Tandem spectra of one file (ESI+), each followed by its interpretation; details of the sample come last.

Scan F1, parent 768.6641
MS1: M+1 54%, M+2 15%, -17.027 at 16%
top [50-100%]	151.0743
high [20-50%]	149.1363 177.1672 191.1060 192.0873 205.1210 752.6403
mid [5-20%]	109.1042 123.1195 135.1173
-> Ion formula probably C53H86NO2+. Estimated probability 0.57. Observed at 428 s. Collision energy 20.

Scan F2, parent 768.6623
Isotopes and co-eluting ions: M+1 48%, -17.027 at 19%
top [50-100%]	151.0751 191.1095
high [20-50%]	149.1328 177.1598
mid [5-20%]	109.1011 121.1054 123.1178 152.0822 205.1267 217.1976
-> C53H86NO2+; most likely C53H82O2 as [M+NH4]+. No structure assigned. Class: Prenol lipids. This scan alone may not settle the call. Estimated probability 0.86. Observed at 429 s. Collision energy 20.
Structure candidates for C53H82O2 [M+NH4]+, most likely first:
0.23 plastochromanol 8, CC(C)=CCCC(C)=CCCC(C)=CCCC(C)=CCCC(C)=CCCC(C)=CCCC(C)=CCCC(C)=CCCC1(C)CCc2cc(O)c(C)c(C)c2O1
0.10 plastoquinol-9, CC(C)=CCCC(C)=CCCC(C)=CCCC(C)=CCCC(C)=CCCC(C)=CCCC(C)=CCCC(C)=CCCC(C)=CCc1cc(O)c(C)c(C)c1O
0.67 none of these

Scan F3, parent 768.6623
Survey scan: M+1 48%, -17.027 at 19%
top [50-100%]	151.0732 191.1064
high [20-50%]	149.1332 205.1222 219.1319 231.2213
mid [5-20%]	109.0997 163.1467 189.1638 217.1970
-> Composition C53H86NO2+; not identified further. Class: Prenol lipids. This scan alone may not settle the call. Estimated probability 0.91. Observed at 429 s. Collision energy 20.

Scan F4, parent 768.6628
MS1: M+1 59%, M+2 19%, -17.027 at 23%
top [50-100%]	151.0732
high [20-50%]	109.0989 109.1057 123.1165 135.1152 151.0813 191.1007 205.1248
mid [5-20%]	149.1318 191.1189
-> Composition C53H86NO2+; not identified further. This scan alone may not settle the call. Some main peaks are unassigned, so the spectrum may be mixed. Observed at 430 s. Collision energy 20.

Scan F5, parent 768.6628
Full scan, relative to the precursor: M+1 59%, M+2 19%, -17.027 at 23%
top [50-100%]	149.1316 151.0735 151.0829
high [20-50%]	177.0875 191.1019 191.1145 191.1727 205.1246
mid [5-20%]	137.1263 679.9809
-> Ion formula probably C53H86NO2+. This scan alone may not settle the call. Some main peaks are unassigned, so the spectrum may be mixed. Observed at 430 s. Collision energy 20.

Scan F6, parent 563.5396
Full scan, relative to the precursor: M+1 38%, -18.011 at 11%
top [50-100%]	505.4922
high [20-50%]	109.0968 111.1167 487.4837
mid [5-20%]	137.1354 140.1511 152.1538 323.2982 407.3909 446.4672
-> Low-mass fragments fit 111.1167 C8H15+. Observed at 432 s. Collision energy 20.

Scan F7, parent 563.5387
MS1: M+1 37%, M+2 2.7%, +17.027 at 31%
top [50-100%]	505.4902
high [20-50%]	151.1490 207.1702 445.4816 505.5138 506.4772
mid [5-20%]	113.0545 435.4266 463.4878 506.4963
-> Low-mass fragments fit 151.1490 C11H19+. Observed at 433 s. Collision energy 20.

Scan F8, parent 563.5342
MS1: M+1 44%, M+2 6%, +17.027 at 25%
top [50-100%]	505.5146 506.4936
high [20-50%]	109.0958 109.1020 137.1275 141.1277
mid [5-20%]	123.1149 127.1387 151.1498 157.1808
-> Low-mass fragments fit 151.1498 C11H19+, 109.1020 C8H13+. Observed at 433 s. Collision energy 20.

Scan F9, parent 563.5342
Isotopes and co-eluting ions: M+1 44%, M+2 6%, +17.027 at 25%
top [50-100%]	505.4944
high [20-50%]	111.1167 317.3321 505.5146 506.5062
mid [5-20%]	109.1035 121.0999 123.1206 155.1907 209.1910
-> Candidate ion formulas, none certain: C37H71O3+ 0.14. Low-mass fragments fit 111.1167 C8H15+. Observed at 434 s. Collision energy 20.

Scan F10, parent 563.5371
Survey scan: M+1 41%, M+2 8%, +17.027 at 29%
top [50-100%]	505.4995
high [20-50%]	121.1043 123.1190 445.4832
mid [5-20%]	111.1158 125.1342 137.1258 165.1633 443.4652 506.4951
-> Low-mass fragments fit 125.1342 C9H17+, 111.1158 C8H15+. Observed at 434 s. Collision energy 20.

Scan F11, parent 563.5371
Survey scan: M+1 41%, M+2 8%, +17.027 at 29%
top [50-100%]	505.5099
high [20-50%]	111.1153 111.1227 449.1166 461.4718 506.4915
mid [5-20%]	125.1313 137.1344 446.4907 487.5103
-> Low-mass fragments fit 125.1313 C9H17+, 111.1153 C8H15+. Observed at 434 s. Collision energy 20.

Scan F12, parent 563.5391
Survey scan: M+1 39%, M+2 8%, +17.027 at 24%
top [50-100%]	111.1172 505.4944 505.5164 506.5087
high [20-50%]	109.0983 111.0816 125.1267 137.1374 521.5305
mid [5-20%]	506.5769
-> Precursor loses C2H2O to 521.5305. Low-mass fragments fit 111.1172 C8H15+. Observed at 435 s. Collision energy 20.

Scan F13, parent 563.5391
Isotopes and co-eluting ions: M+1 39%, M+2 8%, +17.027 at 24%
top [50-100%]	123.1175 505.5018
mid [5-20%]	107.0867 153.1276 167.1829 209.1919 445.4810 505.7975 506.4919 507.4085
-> Candidate ion formulas, none certain: C37H71O3+ 0.76. If right, neutral C37H70O3, [M+H]+. Low-mass fragments fit 123.1175 C9H15+, 107.0867 C8H11+. Observed at 435 s. Collision energy 20.

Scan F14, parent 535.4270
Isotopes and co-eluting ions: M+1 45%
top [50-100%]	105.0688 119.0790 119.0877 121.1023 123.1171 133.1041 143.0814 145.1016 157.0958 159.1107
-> Ion formula probably C40H55+. Some main peaks are unassigned, so the spectrum may be mixed. Observed at 435 s. Collision energy 20.

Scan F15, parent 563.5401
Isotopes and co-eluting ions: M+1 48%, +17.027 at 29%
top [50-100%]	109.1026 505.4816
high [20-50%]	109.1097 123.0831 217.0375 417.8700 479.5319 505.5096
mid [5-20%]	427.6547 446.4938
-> Low-mass fragments fit 109.1026 C8H13+. Observed at 436 s. Collision energy 20.

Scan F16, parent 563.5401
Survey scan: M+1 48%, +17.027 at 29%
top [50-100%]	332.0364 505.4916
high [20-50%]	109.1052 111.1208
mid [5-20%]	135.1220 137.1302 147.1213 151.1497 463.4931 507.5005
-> Low-mass fragments fit 151.1497 C11H19+. Observed at 436 s. Collision energy 20.

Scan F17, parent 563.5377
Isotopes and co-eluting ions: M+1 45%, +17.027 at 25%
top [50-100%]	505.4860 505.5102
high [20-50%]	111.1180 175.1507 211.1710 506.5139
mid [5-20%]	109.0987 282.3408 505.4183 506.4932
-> Low-mass fragments fit 111.1180 C8H15+. Observed at 437 s. Collision energy 20.

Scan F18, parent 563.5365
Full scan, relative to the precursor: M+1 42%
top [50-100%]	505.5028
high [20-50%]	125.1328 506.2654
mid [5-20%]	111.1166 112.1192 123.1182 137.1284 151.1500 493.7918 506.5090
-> Low-mass fragments fit 125.1328 C9H17+, 123.1182 C9H15+, 111.1166 C8H15+. Observed at 437 s. Collision energy 20.

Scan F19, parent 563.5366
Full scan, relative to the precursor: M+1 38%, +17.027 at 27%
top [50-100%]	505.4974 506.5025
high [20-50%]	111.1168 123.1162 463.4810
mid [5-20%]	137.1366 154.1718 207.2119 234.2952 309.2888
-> Candidate ion formulas, none certain: C37H71O3+ 0.52. If right, neutral C37H70O3, [M+H]+. Low-mass fragments fit 111.1168 C8H15+. Observed at 438 s. Collision energy 20.

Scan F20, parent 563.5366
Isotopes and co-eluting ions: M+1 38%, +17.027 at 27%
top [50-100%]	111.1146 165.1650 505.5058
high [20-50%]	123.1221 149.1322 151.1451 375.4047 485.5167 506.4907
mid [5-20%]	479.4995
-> Low-mass fragments fit 165.1650 C12H21+. Observed at 438 s. Collision energy 20.

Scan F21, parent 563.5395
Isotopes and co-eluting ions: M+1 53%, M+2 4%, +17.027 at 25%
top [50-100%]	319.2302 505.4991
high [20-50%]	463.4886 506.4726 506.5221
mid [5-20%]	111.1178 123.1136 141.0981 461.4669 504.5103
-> Low-mass fragments fit 111.1178 C8H15+. Observed at 438 s. Collision energy 20.

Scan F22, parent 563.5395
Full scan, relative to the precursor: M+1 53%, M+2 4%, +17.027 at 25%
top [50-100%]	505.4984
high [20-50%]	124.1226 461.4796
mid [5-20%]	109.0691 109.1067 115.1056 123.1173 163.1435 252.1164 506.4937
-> Low-mass fragments fit 123.1173 C9H15+. Observed at 438 s. Collision energy 20.

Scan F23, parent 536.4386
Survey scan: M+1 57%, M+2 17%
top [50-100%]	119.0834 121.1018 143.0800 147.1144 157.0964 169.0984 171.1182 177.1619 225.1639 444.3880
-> Low-mass fragments fit 121.1018 C9H13+. Observed at 443 s. Collision energy 20.

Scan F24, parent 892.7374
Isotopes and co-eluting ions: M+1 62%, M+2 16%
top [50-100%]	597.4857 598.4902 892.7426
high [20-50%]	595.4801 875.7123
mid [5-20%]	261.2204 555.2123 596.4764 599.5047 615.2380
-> Ion formula probably C57H98NO6+. Class: Glycerolipids. This scan alone may not settle the call. Estimated probability 0.88. Observed at 450 s. Collision energy 20.

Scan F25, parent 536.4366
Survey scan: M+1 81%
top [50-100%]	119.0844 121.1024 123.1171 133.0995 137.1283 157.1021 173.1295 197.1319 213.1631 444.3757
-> Low-mass fragments fit 121.1024 C9H13+. Observed at 451 s. Collision energy 20.

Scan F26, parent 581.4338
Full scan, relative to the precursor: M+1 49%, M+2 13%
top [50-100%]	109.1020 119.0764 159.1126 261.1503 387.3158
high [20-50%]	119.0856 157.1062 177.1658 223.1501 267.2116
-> Ion formula probably C41H57O2+. This scan alone may not settle the call. Some main peaks are unassigned, so the spectrum may be mixed. Observed at 458 s. Collision energy 20.

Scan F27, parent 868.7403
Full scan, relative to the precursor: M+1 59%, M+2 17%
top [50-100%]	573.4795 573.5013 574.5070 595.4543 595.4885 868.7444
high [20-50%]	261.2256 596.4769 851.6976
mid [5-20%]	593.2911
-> Ion formula probably C55H98NO6+. Class: Glycerolipids. Estimated probability 0.82. Observed at 462 s. Collision energy 20.

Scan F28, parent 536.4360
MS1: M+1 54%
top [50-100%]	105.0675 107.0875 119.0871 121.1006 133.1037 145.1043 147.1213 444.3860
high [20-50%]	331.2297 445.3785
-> Unknown. Observed at 464 s. Collision energy 20.

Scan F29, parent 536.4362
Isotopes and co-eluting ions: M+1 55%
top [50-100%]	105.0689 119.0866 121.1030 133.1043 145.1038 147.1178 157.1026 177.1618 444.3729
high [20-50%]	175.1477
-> Low-mass fragments fit 121.1030 C9H13+. Observed at 465 s. Collision energy 20.

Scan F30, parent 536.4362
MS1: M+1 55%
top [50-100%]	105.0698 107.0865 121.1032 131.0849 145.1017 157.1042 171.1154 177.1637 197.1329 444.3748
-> Low-mass fragments fit 145.1017 C11H13+, 107.0865 C8H11+. Observed at 465 s. Collision energy 20.

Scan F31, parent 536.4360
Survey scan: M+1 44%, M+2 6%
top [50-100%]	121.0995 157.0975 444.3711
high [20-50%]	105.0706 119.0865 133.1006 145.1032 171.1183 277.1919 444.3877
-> No annotation. Observed at 466 s. Collision energy 20.

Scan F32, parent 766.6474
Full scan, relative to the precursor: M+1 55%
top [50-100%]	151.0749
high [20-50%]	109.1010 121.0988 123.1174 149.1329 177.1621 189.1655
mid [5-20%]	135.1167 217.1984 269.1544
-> C53H84NO2+; most likely C53H80O2 as [M+NH4]+. No structure assigned. This scan alone may not settle the call. Estimated probability 0.79. Observed at 467 s. Collision energy 20.
Structure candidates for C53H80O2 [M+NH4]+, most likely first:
0.33 Plastoquinone, CC(C)=CCCC(C)=CCCC(C)=CCCC(C)=CCCC(C)=CCCC(C)=CCCC(C)=CCCC(C)=CCCC(C)=CCC1=CC(=O)C(C)=C(C)C1=O
0.03 CC(C)=CCCC(C)=CCCC(C)=CCCC(C)=CCCC(C)=CCCC=C(C)CCC(C)=CCCC(C)=CCCC(C)=CCC1=CC(=O)C(C)=C(C)C1=O
0.64 none of these

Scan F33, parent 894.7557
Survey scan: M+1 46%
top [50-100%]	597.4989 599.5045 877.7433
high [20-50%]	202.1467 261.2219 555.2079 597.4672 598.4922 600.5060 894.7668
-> Ion formula probably C57H100NO6+. Class: Glycerolipids. Estimated probability 0.84. Observed at 467 s. Collision energy 20.

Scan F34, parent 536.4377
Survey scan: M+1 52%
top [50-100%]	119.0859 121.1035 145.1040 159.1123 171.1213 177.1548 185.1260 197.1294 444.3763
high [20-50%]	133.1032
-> No annotation. Observed at 467 s. Collision energy 20.

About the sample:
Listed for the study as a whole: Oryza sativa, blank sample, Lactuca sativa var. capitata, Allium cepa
Mass spectrometer: Waters Xevo G2 Q-Tof
Sample: tissue: leaf, stem; growth med: soil (promix and vermiculite); organism: Lactuca sativa var. capitata
Data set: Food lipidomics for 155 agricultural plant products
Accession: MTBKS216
